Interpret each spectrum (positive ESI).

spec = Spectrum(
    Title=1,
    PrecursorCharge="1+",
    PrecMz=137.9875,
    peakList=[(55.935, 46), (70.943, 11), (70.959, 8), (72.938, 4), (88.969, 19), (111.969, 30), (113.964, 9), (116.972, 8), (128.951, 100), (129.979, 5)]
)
Reads as inorganic or metal-containing ion. It comes off at 0.3 min.

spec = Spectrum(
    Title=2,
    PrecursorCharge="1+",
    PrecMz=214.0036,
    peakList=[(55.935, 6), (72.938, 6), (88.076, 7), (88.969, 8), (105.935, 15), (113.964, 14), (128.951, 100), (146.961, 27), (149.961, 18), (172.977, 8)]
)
Reads as inorganic or metal-containing ion. It comes off at 0.3 min.

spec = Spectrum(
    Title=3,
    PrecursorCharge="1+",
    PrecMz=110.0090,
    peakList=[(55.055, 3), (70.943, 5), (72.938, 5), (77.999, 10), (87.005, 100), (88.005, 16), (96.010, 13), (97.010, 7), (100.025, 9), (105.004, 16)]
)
Reads as magnesium adduct ion (MgC3H4NO2+). It comes off at 0.3 min.

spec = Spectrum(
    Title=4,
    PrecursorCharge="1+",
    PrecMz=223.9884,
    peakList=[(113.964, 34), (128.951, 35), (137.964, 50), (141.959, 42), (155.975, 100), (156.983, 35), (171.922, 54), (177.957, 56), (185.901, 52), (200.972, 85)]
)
Reads as inorganic or metal-containing ion. It comes off at 0.3 min.

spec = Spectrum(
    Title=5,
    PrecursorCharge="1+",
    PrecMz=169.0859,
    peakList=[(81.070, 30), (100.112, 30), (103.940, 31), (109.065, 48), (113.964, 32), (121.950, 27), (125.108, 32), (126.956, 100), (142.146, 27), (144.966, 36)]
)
Ion C9H13O3+, likely [M+H]+ of C9H12O3; structure open. Much of the strong signal is not assigned to this ion. It comes off at 0.3 min.

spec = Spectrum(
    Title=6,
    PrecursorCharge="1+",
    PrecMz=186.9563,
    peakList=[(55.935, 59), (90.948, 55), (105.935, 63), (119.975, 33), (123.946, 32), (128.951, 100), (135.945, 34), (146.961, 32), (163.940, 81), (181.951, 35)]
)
Reads as inorganic or metal-containing ion. It comes off at 0.3 min.

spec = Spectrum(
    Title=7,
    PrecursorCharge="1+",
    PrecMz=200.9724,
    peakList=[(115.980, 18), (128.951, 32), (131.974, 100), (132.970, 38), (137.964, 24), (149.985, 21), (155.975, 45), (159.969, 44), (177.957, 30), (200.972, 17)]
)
Reads as iron adduct ion (FeC5H7NO4+). It comes off at 0.3 min.

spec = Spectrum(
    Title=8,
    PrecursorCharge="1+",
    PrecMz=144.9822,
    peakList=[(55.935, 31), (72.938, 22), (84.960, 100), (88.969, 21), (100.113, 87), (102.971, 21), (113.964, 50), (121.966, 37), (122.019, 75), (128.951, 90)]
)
Reads as inorganic or metal-containing ion. It comes off at 0.3 min.

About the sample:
Acquired on: Q Exactive
Study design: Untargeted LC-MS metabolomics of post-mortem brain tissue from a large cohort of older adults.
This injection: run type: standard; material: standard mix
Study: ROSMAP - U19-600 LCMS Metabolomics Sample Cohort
Tags: brain
